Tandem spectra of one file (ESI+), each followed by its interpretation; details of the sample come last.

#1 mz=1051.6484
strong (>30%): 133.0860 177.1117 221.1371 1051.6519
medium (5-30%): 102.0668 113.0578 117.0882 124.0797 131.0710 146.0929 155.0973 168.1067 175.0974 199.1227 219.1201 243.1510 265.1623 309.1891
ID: Unassigned.

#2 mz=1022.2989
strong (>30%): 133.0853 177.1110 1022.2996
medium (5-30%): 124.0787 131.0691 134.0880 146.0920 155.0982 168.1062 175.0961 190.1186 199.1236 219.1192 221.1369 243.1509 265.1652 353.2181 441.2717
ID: No confident match or formula.

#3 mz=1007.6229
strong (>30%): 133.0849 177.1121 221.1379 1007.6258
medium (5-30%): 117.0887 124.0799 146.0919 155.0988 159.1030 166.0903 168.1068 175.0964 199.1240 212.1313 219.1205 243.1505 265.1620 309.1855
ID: No confident match or formula.

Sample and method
Organism or sample type: Homo sapiens
Mass spectrometer: maXis
Study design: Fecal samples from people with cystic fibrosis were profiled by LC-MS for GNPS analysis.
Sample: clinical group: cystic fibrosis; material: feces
Dataset: CF Fecal study
Repository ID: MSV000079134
